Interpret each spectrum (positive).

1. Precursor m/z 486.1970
285.113 37
313.108 38
327.123 48 C19H19O5+
341.139 35 C20H21O5+
345.134 38 C19H21O6+
373.129 64 C20H21O7+
387.144 48 C21H23O7+ (CH9NO4 lost)
391.139 61 C20H23O8+ (C2H9NO3 lost)
401.121 42
405.156 73 C21H25O8+ (CH7NO3 lost)
419.133 54 C21H23O9+ (CH9NO2 lost)
423.171 45
433.143 77
451.158 100
Annotation?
Composition C22H32NO11+; not identified further. Confidence 1.00. Elutes at 5.1 min.

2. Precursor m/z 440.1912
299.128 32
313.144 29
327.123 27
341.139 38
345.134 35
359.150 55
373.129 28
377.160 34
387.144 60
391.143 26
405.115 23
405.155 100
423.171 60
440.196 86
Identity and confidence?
Losses from the precursor: H2O + NH3 to 405.155. Elutes at 5.1 min.

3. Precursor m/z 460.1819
319.118 61 C17H19O6+
329.139 56 C19H21O5+
347.112 83 C18H19O7+
347.150 64 C19H23O6+
361.128 60 C19H21O7+ (CH9NO4 lost)
365.123 93 C18H21O8+ (C2H9NO3 lost)
379.139 84 C19H23O8+ (CH7NO3 lost)
389.162 61
393.118 82 C19H21O9+ (CH9NO2 lost)
397.150 63 C19H25O9+ (CH5NO2 lost)
407.133 82
407.171 80
425.136 100
425.186 56
Which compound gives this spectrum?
C20H30NO11+; most likely C20H26O11 as [M+NH4]+. No structure assigned. Confidence 0.94. Elutes at 5.1 min.

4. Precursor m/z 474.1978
301.108 53
315.123 52 C18H19O5+
319.118 46
333.134 53 C18H21O6+
343.118 48 C19H19O6+
347.113 57 C18H19O7+
361.128 84 C19H21O7+
375.145 55 C20H23O7+ (CH9NO4 lost)
379.139 79 C19H23O8+ (C2H9NO3 lost)
393.157 77
407.134 82 C20H23O9+ (CH9NO2 lost)
421.145 82
425.148 47
439.162 100
Annotation?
C21H32NO11+; most likely C21H28O11 as [M+NH4]+. No structure assigned. Confidence 0.90. Elutes at 5.1 min.

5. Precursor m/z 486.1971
285.112 47
313.107 44
327.123 54 C19H19O5+
345.134 54 C19H21O6+
373.128 63 C20H21O7+
387.143 56 C21H23O7+ (CH9NO4 lost)
391.140 66 C20H23O8+ (C2H9NO3 lost)
401.118 45
405.155 79 C21H25O8+ (CH7NO3 lost)
419.134 68 C21H23O9+ (CH9NO2 lost)
423.169 53
433.142 74
437.146 43
451.158 100
Annotation?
Composition C22H32NO11+; not identified further. Confidence 0.99. Elutes at 5.2 min.

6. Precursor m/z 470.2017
311.128 39 C19H19O4+
315.123 32
329.139 47 C19H21O5+
343.155 32 C20H23O5+
357.134 55 C20H21O6+
371.149 53 C21H23O6+ (CH9NO4 lost)
375.145 49 C20H23O7+ (C2H9NO3 lost)
389.160 70 C21H25O7+ (CH7NO3 lost)
399.141 35
403.142 40
407.178 34
417.153 84
435.169 100
453.184 49
What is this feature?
C22H32NO10+; most likely C22H28O10 as [M+NH4]+. No structure assigned. Confidence 0.96. Elutes at 5.2 min.

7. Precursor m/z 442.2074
315.123 48 C18H19O5+
329.139 48 C19H21O5+
343.155 55 C20H23O5+ (CH9NO4 lost)
347.113 51 C18H19O7+ (C3H13NO2 lost)
347.150 45 C19H23O6+ (C2H9NO3 lost)
361.128 61 C19H21O7+ (C2H11NO2 lost)
361.166 56 C20H25O6+ (CH7NO3 lost)
371.150 41 C21H23O6+ (H9NO3 lost)
379.139 55 C19H23O8+ (C2H9NO lost)
389.122 45
389.160 78 C21H25O7+ (2 H2O + NH3 lost)
407.133 100
407.172 84
425.145 51
Best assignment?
C21H32NO9+; most likely C21H28O9 as [M+NH4]+. No structure assigned. Confidence 0.90. Elutes at 5.2 min.

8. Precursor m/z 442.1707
301.107 45 C17H17O5+
301.144 46 C18H21O4+
329.139 57 C19H21O5+
343.155 63
347.112 55 C18H19O7+ (C2H9NO3 lost)
347.150 45 C19H23O6+ (CH5NO4 lost)
361.128 61 C19H21O7+ (CH7NO3 lost)
361.166 62
379.139 54 C19H23O8+ (CH5NO2 lost)
389.122 48
389.160 91
407.133 95
407.172 100
425.145 59 C20H25O10+ (NH3 lost)
What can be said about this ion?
C20H28NO10+; most likely C20H24O10 as [M+NH4]+. No structure assigned. Confidence 0.97. Elutes at 5.2 min.

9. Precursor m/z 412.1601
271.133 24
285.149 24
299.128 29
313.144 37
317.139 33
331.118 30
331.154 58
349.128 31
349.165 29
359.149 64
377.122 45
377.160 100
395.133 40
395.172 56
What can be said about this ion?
C19H26NO9+; most likely C19H22O9 as [M+NH4]+. No structure assigned. Elutes at 5.2 min.

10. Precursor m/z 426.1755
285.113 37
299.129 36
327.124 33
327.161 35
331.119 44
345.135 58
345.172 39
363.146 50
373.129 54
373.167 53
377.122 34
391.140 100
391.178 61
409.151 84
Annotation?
Composition C20H28NO9+; not identified further. Elutes at 5.3 min.

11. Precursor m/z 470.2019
311.128 38 C19H19O4+
329.139 37 C19H21O5+
343.154 28 C20H23O5+
357.133 46 C20H21O6+
371.149 40 C21H23O6+ (CH9NO4 lost)
375.146 43
385.129 31 C21H21O7+ (CH11NO3 lost)
389.161 53 C21H25O7+ (CH7NO3 lost)
399.139 29
403.140 39 C21H23O8+ (CH9NO2 lost)
417.151 68
421.154 27
435.168 100
453.182 43
Which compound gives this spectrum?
Composition C22H32NO10+; not identified further. Confidence 1.00. Elutes at 5.3 min.

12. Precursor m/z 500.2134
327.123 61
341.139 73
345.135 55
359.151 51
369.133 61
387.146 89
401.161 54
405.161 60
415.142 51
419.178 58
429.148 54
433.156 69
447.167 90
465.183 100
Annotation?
Tentative composition C23H34NO11+. Elutes at 5.3 min.

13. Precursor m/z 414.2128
273.113 41
301.107 37 C17H17O5+
315.160 37 C19H23O4+ (CH9NO4 lost)
319.118 53 C17H19O6+ (C3H13NO2 lost)
333.134 56 C18H21O6+ (C2H11NO2 lost)
333.171 33 C19H25O5+ (CH7NO3 lost)
347.113 35
351.144 50 C18H23O7+ (C2H9NO lost)
361.128 49
361.166 53 C20H25O6+ (2 H2O + NH3 lost)
365.124 39
379.139 100
379.177 50
397.150 54
Annotation?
C20H32NO8+; most likely C20H28O8 as [M+NH4]+. No structure assigned. Confidence 0.96. Elutes at 5.4 min.

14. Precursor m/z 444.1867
117.055 80 C5H9O3+
257.118 35
289.108 37
303.123 48 C17H19O5+
331.118 59 C18H19O6+
345.134 41 C19H21O6+ (CH9NO4 lost)
349.129 58 C18H21O7+ (C2H9NO3 lost)
363.144 63 C19H23O7+ (CH7NO3 lost)
377.123 59 C19H21O8+ (CH9NO2 lost)
381.155 44 C19H25O8+ (CH5NO2 lost)
391.139 67 C20H23O8+ (2 H2O + NH3 lost)
391.177 36
395.133 43 C19H23O9+ (CH7NO lost)
409.147 100
Annotation?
C20H30NO10+; most likely C20H26O10 as [M+NH4]+. No structure assigned. Confidence 0.98. Elutes at 5.4 min.

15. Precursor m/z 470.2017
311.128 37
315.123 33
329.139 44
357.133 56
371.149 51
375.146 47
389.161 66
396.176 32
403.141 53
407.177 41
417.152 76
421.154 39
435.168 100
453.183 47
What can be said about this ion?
C22H32NO10+; most likely C22H28O10 as [M+NH4]+. No structure assigned. Elutes at 5.4 min.

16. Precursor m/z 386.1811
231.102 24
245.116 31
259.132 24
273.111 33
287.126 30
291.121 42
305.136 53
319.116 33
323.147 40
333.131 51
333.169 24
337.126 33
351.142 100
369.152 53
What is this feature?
Composition C18H28NO8+; not identified further. This scan alone may not settle the call. Elutes at 5.4 min.

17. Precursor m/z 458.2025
257.117 41
285.112 45
299.128 45 C18H19O4+
317.139 48 C18H21O5+
331.118 43 C18H19O6+
345.134 67 C19H21O6+
359.149 49 C20H23O6+ (CH9NO4 lost)
363.145 57 C19H23O7+ (C2H9NO3 lost)
373.129 44 C20H21O7+ (CH11NO3 lost)
377.160 57 C20H25O7+ (CH7NO3 lost)
391.139 62 C20H23O8+ (CH9NO2 lost)
405.155 88 C21H25O8+ (2 H2O + NH3 lost)
409.153 40
423.169 100
Best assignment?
C21H32NO10+; most likely C21H28O10 as [M+NH4]+. No structure assigned. Confidence 0.95. Elutes at 5.4 min.

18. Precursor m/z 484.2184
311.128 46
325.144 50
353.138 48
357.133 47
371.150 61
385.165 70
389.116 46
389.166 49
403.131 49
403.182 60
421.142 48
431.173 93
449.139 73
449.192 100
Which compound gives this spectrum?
Composition C23H34NO10+; not identified further. Elutes at 5.4 min.

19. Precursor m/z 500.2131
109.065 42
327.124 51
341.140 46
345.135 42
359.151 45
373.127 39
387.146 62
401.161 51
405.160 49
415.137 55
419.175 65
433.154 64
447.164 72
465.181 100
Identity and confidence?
Tentative composition C23H34NO11+. Elutes at 5.4 min.

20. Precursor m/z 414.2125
273.112 41
301.107 41 C17H17O5+
315.159 38 C19H23O4+ (CH9NO4 lost)
319.118 54 C17H19O6+ (C3H13NO2 lost)
333.133 57 C18H21O6+ (C2H11NO2 lost)
333.170 37 C19H25O5+ (CH7NO3 lost)
347.113 44
351.144 53 C18H23O7+ (C2H9NO lost)
361.128 49
361.165 56 C20H25O6+ (2 H2O + NH3 lost)
365.124 44
379.139 100
379.177 56 C20H27O7+ (H2O + NH3 lost)
397.149 60
What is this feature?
C20H32NO8+; most likely C20H28O8 as [M+NH4]+. No structure assigned. Confidence 0.94. Elutes at 5.5 min.

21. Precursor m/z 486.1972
313.108 39
327.123 42 C19H19O5+
345.134 45 C19H21O6+
355.117 40 C20H19O6+
359.112 39 C19H19O7+
359.150 38 C20H23O6+
373.128 70 C20H21O7+
387.141 44
391.137 64
405.154 54 C21H25O8+ (CH7NO3 lost)
419.129 58
433.139 57
437.143 51
451.155 100
Which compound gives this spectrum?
Composition C22H32NO11+; not identified further. Confidence 0.99. Elutes at 5.5 min.

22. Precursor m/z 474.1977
273.112 50
301.107 69
315.123 58 C18H19O5+
329.102 49 C18H17O6+
333.134 65 C18H21O6+
343.118 50 C19H19O6+
347.113 63 C18H19O7+
361.128 99 C19H21O7+
379.139 77 C19H23O8+ (C2H9NO3 lost)
389.119 64
393.158 76
407.132 79
421.143 83
439.158 100
What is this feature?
Composition C21H32NO11+; not identified further. Confidence 0.97. Elutes at 5.5 min.

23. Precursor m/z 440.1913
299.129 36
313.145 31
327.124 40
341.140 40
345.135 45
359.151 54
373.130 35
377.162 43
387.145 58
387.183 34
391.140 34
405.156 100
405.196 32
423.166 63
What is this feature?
C21H30NO9+; most likely C21H26O9 as [M+NH4]+. No structure assigned. Elutes at 5.5 min.

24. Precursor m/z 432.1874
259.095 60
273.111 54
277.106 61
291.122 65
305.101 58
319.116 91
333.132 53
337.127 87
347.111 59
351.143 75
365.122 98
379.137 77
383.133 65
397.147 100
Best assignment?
Tentative composition C19H30NO10+. Another ion of the same compound would help confirm this. Elutes at 5.5 min.

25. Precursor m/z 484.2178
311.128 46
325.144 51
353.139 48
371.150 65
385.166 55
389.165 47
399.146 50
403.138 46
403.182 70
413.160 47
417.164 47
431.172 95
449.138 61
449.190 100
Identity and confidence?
Composition C23H34NO10+; not identified further. Elutes at 5.6 min.

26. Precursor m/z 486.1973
111.044 43 C6H7O2+
127.039 43 C6H7O3+
187.060 57 C8H11O5+
313.107 44
327.123 49 C19H19O5+
373.128 67 C20H21O7+
387.143 49 C21H23O7+ (CH9NO4 lost)
391.138 70 C20H23O8+ (C2H9NO3 lost)
405.154 54 C21H25O8+ (CH7NO3 lost)
419.129 56
423.167 57 C21H27O9+ (CH5NO2 lost)
433.198 56
437.142 50
451.154 100
What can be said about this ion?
Composition C22H32NO11+; not identified further. Confidence 0.98. Elutes at 5.6 min.

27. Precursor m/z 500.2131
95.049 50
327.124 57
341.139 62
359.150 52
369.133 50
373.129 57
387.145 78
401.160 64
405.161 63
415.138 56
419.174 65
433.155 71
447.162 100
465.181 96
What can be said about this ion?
Composition C23H34NO11+; not identified further. Elutes at 5.6 min.

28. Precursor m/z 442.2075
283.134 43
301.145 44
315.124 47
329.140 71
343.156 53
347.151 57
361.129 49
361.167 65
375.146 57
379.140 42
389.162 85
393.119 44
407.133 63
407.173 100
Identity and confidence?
C21H32NO9+; most likely C21H28O9 as [M+NH4]+. No structure assigned. Elutes at 5.6 min.

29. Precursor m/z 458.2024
285.113 40
299.128 40 C18H19O4+
303.123 39
317.139 48 C18H21O5+
327.123 39 C19H19O5+
345.134 68 C19H21O6+
359.149 41 C20H23O6+ (CH9NO4 lost)
363.145 60 C19H23O7+ (C2H9NO3 lost)
373.129 48 C20H21O7+ (CH11NO3 lost)
377.160 58 C20H25O7+ (CH7NO3 lost)
391.139 62 C20H23O8+ (CH9NO2 lost)
405.155 69 C21H25O8+ (2 H2O + NH3 lost)
409.153 46
423.167 100
Best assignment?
C21H32NO10+; most likely C21H28O10 as [M+NH4]+. No structure assigned. Confidence 0.97. Elutes at 5.6 min.

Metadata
Source given for the study: environmental samples
MS platform: Q Exactive
Study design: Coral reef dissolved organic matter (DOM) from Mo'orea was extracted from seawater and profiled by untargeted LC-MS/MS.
Material: seawater DOM (PPL extract)
Setting: coral reef, Mo'orea
Method: Q Exactive LC-MS/MS, PPL extract
Dataset: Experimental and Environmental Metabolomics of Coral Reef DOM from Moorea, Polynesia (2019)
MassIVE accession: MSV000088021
